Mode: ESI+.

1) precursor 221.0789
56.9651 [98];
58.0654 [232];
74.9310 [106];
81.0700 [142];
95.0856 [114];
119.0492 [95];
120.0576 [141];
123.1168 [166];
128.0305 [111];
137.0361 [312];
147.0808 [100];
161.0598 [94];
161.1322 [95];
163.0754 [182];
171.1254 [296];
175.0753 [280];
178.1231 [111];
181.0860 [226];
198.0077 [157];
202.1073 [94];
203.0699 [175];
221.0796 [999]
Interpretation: The ion is C10H14NaO4+. Another ion of the same compound would help confirm this. tR 1.2 min.

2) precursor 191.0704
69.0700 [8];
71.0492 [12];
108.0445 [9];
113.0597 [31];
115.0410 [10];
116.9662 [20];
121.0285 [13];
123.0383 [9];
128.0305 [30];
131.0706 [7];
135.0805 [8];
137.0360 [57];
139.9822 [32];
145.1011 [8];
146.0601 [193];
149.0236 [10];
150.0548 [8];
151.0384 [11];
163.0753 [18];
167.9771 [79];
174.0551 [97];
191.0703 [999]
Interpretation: The ion is C11H11O3+. A better scan would help confirm this. tR 1.2 min.

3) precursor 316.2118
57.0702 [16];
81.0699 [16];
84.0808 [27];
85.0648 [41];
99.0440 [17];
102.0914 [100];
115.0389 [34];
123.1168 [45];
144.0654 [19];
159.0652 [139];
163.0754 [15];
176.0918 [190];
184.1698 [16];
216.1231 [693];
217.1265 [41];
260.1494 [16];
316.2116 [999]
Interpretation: Tentatively COC(=O)CCC(=O)OCCN1C(C)(C)CC(O)CC1(C)C (C16H29NO5, [M+H]+). Estimated probability 0.66. tR 1.3 min.
Chance of each structure for C16H29NO5 [M+H]+: COC(=O)CCC(=O)OCCN1C(C)(C)CC(O)CC1(C)C: 0.66 | C=C(CC(=O)OC)OOCCN1C(C)(C)CC(O)CC1(C)C: 0.06 | COC(=O)CCC(=O)OCCN1C(C)(C)CCC(O)C1(C)C: 0.03 | something else: 0.25
Assigned peaks: 85.0648 = C5H9O+ | 102.0914 = C5H12NO+ | 115.0389 = C5H7O3+ | 123.1168 = C9H15+ loss of C7H15NO5 | 159.0652 = C7H11O4+ loss of C9H19NO | 176.0918 = C7H14NO4+ loss of C9H16O | 216.1231 = C10H18NO4+ loss of C6H12O | 316.2116 = C16H30NO5+ precursor

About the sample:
Sample origin: Alternaria
MS platform: Q Exactive
Extract: ethyl acetate
Material: fungal culture extract
Time: 3 weeks
Method: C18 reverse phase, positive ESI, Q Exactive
Title: Chemical and Genetic Fungal Diversity
